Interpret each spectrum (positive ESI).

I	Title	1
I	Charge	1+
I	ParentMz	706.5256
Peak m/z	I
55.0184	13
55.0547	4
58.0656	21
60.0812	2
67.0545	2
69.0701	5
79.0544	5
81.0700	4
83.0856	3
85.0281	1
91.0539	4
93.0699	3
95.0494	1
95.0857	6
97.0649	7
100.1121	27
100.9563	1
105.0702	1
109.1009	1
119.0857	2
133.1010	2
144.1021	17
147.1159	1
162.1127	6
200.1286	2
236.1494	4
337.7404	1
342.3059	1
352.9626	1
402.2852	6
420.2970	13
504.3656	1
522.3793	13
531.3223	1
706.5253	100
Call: Tentative formulas, best first: C41H72NO8+ (score 0.68, explains 100%). The first would be C41H71NO8 as [M+H]+. Under C41H72NO8+: peaks explained: 522.3793 C30H52NO6+, 420.2970 C21H42NO7+, 402.2852 C21H40NO6+, 236.1494 C10H22NO5+, 200.1286 C10H18NO3+, 162.1127 C7H16NO3+, 147.1159 C11H15+, 144.1021 C7H14NO2+, 133.1010 C10H13+, 119.0857 C9H11+, 109.1009 C8H13+, 105.0702 C8H9+, 100.1121 C6H14N+, 97.0649 C6H9O+, 95.0857 C7H11+, 95.0494 C6H7O+, 93.0699 C7H9+, 91.0539 C7H7+, 85.0281 C4H5O2+, 83.0856 C6H11+, 81.0700 C6H9+, 79.0544 C6H7+, 69.0701 C5H9+, 67.0545 C5H7+, 60.0812 C3H10N+, 58.0656 C3H8N+, 55.0547 C4H7+, 55.0184 C3H3O+. Retention time: 318 s.

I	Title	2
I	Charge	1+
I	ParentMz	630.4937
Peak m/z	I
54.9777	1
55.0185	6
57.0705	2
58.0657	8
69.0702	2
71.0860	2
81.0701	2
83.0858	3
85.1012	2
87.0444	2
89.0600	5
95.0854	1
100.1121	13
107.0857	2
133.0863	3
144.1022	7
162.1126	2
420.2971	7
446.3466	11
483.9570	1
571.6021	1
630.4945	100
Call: Tentative formulas, best first: C35H68NO8+ (score 0.58, explains 94%). Under C35H68NO8+: assigned ions: 446.3466 C24H48NO6+, 420.2971 C21H42NO7+, 162.1126 C7H16NO3+, 144.1022 C7H14NO2+, 107.0857 C8H11+, 100.1121 C6H14N+, 95.0854 C7H11+, 87.0444 C4H7O2+, 85.1012 C6H13+, 83.0858 C6H11+, 81.0701 C6H9+, 71.0860 C5H11+, 69.0702 C5H9+, 58.0657 C3H8N+, 57.0705 C4H9+, 55.0185 C3H3O+. Retention time: 308 s.

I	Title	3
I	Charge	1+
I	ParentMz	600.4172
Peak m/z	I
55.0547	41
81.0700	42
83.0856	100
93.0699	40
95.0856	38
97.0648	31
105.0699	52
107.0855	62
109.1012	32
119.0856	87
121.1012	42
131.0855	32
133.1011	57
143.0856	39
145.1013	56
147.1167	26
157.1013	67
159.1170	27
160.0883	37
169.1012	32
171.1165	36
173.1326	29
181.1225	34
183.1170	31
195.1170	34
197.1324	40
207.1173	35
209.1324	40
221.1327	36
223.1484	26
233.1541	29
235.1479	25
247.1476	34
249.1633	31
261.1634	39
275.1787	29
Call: Fragments with one fitting formula: 173.1326 C13H17+, 171.1165 C13H15+, 169.1012 C13H13+, 159.1170 C12H15+, 157.1013 C12H13+, 147.1167 C11H15+, 145.1013 C11H13+, 143.0856 C11H11+, 133.1011 C10H13+, 131.0855 C10H11+, 121.1012 C9H13+, 119.0856 C9H11+, 109.1012 C8H13+, 107.0855 C8H11+, 105.0699 C8H9+, 95.0856 C7H11+, 93.0699 C7H9+, 83.0856 C6H11+, 81.0700 C6H9+, 55.0547 C4H7+. Tentative formulas, best first: C36H59NO4P+ (score 0.19, explains 100%). Retention time: 306 s.

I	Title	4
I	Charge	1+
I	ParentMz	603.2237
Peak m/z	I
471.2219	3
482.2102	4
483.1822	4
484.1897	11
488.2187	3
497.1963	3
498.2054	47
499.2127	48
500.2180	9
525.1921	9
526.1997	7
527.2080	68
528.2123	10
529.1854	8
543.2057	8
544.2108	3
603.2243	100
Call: Tentative composition C35H31N4O6+. Estimated probability 0.57. Retention time: 324 s.
Chance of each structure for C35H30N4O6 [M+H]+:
- C=CC1=C(C)C2=NC1=CC1=C(C)C3=C(O)C(O)(C(=O)OC)C(=C4N=C(C=c5[nH]c(c(C=C)c5C)=C2)C(C)=C4C=CC(=O)O)C3=N1: 0.46
- something else: 0.54
Peaks:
- 603.2243: C35H31N4O6+ precursor
- 543.2057: C33H27N4O4+ (loss of C2H4O2)
- 529.1854: C32H25N4O4+ (loss of C3H6O2)
- 527.2080: C33H27N4O3+ (loss of C2H4O3)
- 525.1921: C33H25N4O3+ (loss of C2H6O3)

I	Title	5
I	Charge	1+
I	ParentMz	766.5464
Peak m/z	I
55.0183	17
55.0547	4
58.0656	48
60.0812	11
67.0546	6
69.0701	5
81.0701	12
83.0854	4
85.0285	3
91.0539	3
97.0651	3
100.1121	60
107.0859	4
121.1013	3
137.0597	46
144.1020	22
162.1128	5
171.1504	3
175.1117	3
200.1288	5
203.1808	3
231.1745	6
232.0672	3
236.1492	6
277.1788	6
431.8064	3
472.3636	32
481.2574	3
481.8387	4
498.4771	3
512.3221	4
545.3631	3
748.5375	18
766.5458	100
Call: Precursor loses H2O to 748.5375. Fragments with one fitting formula: 162.1128 C7H16NO3+, 121.1013 C9H13+, 107.0859 C8H11+, 100.1121 C6H14N+, 97.0651 C6H9O+, 91.0539 C7H7+, 83.0854 C6H11+, 81.0701 C6H9+, 69.0701 C5H9+, 67.0546 C5H7+, 60.0812 C3H10N+, 58.0656 C3H8N+, 55.0547 C4H7+, 55.0183 C3H3O+. Retention time: 326 s.

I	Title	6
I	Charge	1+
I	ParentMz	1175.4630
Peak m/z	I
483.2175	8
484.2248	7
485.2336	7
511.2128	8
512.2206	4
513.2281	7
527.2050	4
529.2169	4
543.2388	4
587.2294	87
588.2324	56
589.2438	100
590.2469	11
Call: Tentative composition C70H61N8O10+. The selected precursor is its M+2 isotope peak. Retention time: 337 s.

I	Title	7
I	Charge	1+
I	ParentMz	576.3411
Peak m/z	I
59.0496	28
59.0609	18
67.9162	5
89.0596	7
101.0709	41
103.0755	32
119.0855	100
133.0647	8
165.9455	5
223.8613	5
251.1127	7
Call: Fragments with one fitting formula: 119.0855 C9H11+, 101.0709 C4H9N2O+, 89.0596 C4H9O2+, 59.0609 C2H7N2+, 59.0496 C3H7O+. Retention time: 325 s.

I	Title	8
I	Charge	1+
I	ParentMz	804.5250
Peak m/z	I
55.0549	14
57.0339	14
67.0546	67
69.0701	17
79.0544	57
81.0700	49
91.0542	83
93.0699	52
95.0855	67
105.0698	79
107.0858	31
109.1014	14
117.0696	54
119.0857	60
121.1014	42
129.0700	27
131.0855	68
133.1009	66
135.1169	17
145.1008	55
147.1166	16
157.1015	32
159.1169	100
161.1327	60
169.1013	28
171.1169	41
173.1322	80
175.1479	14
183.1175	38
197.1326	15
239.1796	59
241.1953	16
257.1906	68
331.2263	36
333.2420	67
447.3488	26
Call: Tentative composition C45H74NO11+. Estimated probability 0.57. Retention time: 327 s.
Peaks:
- 447.3488: C28H47O4+
- 333.2420: C21H33O3+
- 331.2263: C21H31O3+
- 257.1906: C18H25O+
- 241.1953: C18H25+
- 239.1796: C18H23+
- 197.1326: C15H17+
- 183.1175: C14H15+
- 175.1479: C13H19+
- 173.1322: C13H17+
- 171.1169: C13H15+
- 169.1013: C13H13+
- 161.1327: C12H17+
- 159.1169: C12H15+
- 157.1015: C12H13+
- 147.1166: C11H15+
- 145.1008: C11H13+
- 135.1169: C10H15+
- 133.1009: C10H13+
- 131.0855: C10H11+
- 129.0700: C10H9+
- 121.1014: C9H13+
- 119.0857: C9H11+
- 117.0696: C9H9+
- 109.1014: C8H13+
- 107.0858: C8H11+
- 105.0698: C8H9+
- 95.0855: C7H11+
- 93.0699: C7H9+
- 91.0542: C7H7+
- 81.0700: C6H9+
- 79.0544: C6H7+
- 69.0701: C5H9+
- 67.0546: C5H7+
- 57.0339: C3H5O+
- 55.0549: C4H7+

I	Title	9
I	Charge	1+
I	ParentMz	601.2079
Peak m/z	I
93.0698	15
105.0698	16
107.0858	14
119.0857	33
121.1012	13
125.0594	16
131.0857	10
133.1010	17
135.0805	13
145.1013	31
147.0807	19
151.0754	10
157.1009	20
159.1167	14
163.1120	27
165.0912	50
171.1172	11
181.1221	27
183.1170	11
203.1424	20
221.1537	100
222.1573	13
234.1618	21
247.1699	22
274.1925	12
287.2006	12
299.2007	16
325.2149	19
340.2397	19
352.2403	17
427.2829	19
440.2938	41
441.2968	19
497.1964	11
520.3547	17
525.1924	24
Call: Fragments with one fitting formula: 171.1172 C13H15+, 163.1120 C11H15O+, 159.1167 C12H15+, 157.1009 C12H13+, 145.1013 C11H13+, 133.1010 C10H13+, 131.0857 C10H11+, 121.1012 C9H13+, 119.0857 C9H11+, 107.0858 C8H11+, 105.0698 C8H9+, 93.0698 C7H9+. Retention time: 342 s.

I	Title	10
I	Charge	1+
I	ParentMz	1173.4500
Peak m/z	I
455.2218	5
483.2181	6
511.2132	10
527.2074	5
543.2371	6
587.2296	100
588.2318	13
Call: Tentative composition C70H61N8O10+. Much of the strong signal is not assigned to this ion. Retention time: 338 s.

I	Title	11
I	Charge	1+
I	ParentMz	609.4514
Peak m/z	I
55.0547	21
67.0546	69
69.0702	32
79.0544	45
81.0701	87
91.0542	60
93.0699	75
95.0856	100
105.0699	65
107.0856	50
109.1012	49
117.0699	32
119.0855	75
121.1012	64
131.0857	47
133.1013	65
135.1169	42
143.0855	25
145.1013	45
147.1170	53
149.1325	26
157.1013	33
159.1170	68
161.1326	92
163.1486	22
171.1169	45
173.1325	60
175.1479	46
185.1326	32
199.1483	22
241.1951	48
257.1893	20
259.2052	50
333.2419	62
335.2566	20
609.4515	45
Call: Tentative composition C39H61O5+. Retention time: 339 s.
Peaks:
- 609.4515: C39H61O5+ precursor
- 335.2566: C21H35O3+
- 333.2419: C21H33O3+
- 259.2052: C18H27O+
- 257.1893: C18H25O+
- 241.1951: C18H25+
- 199.1483: C15H19+
- 185.1326: C14H17+
- 175.1479: C13H19+
- 173.1325: C13H17+
- 171.1169: C13H15+
- 163.1486: C12H19+
- 161.1326: C12H17+
- 159.1170: C12H15+
- 157.1013: C12H13+
- 149.1325: C11H17+
- 147.1170: C11H15+
- 145.1013: C11H13+
- 143.0855: C11H11+
- 135.1169: C10H15+
- 133.1013: C10H13+
- 131.0857: C10H11+
- 121.1012: C9H13+
- 119.0855: C9H11+
- 117.0699: C9H9+
- 109.1012: C8H13+
- 107.0856: C8H11+
- 105.0699: C8H9+
- 95.0856: C7H11+
- 93.0699: C7H9+
- 91.0542: C7H7+
- 81.0701: C6H9+
- 79.0544: C6H7+
- 69.0702: C5H9+
- 67.0546: C5H7+
- 55.0547: C4H7+

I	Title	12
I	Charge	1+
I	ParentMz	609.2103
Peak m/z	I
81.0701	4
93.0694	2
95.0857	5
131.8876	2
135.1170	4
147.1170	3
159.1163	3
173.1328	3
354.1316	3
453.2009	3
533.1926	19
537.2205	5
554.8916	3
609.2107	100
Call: Tentative composition C35H30N4NaO5+. This ion alone may not settle the call. Retention time: 337 s.

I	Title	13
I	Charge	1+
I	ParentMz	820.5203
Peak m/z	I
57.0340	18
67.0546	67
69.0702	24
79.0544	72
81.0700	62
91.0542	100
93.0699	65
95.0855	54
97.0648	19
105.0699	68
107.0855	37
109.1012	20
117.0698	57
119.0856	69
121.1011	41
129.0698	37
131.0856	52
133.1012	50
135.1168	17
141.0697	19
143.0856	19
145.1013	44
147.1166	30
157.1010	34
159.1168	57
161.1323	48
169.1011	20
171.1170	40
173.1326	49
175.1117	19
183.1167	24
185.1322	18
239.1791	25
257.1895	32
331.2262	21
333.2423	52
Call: Tentative composition C45H74NO12+. Estimated probability 0.57. Retention time: 324 s.
Peaks:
- 333.2423: C21H33O3+
- 331.2262: C21H31O3+
- 257.1895: C18H25O+
- 239.1791: C18H23+
- 185.1322: C14H17+
- 183.1167: C14H15+
- 175.1117: C12H15O+
- 173.1326: C13H17+
- 171.1170: C13H15+
- 169.1011: C13H13+
- 161.1323: C12H17+
- 159.1168: C12H15+
- 157.1010: C12H13+
- 147.1166: C11H15+
- 145.1013: C11H13+
- 143.0856: C11H11+
- 141.0697: C11H9+
- 135.1168: C10H15+
- 133.1012: C10H13+
- 131.0856: C10H11+
- 129.0698: C10H9+
- 121.1011: C9H13+
- 119.0856: C9H11+
- 117.0698: C9H9+
- 109.1012: C8H13+
- 107.0855: C8H11+
- 105.0699: C8H9+
- 97.0648: C6H9O+
- 95.0855: C7H11+
- 93.0699: C7H9+
- 91.0542: C7H7+
- 81.0700: C6H9+
- 79.0544: C6H7+
- 69.0702: C5H9+
- 67.0546: C5H7+
- 57.0340: C3H5O+

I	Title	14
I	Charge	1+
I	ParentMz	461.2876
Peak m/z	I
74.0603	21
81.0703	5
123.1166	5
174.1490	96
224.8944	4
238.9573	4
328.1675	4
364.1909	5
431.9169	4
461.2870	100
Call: Tentative composition C27H41O6+. This scan alone may not settle the call. Much of the strong signal is not assigned to this ion. Retention time: 317 s.

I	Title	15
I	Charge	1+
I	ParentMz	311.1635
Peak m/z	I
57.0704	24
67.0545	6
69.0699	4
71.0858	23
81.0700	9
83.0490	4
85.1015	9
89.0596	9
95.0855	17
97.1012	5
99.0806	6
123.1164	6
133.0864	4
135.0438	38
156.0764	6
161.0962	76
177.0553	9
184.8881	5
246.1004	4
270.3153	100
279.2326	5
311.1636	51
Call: The ion is C20H23O3+. Class: Linear 1,3-diarylpropanoids. Estimated probability 1.00. Retention time: 318 s.
Peaks:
- 311.1636: C20H23O3+ precursor
- 177.0553: C10H9O3+
- 161.0962: C11H13O+
- 135.0438: C8H7O2+
- 123.1164: C9H15+
- 99.0806: C6H11O+
- 97.1012: C7H13+
- 95.0855: C7H11+
- 85.1015: C6H13+
- 83.0490: C5H7O+
- 81.0700: C6H9+
- 71.0858: C5H11+
- 69.0699: C5H9+
- 67.0545: C5H7+
- 57.0704: C4H9+

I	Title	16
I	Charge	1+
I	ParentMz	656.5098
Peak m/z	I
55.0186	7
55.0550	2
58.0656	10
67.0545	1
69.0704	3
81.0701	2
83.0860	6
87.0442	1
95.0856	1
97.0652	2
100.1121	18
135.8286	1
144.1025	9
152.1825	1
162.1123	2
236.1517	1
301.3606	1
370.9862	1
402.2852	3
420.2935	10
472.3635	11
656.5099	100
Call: Tentative composition C37H70NO8+. Retention time: 314 s.
Peaks:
- 656.5099: C37H70NO8+ precursor
- 472.3635: C26H50NO6+
- 420.2935: C21H42NO7+
- 402.2852: C21H40NO6+
- 162.1123: C7H16NO3+
- 144.1025: C7H14NO2+
- 100.1121: C6H14N+
- 97.0652: C6H9O+
- 95.0856: C7H11+
- 87.0442: C4H7O2+
- 83.0860: C6H11+
- 81.0701: C6H9+
- 69.0704: C5H9+
- 67.0545: C5H7+
- 58.0656: C3H8N+
- 55.0550: C4H7+
- 55.0186: C3H3O+

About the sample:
Source given for the study: environmental samples
Acquired on: Q Exactive
Preparation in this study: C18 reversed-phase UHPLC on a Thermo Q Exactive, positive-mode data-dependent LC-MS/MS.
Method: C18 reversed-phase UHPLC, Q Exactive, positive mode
Project: EMP 500 Metabolomics
Repository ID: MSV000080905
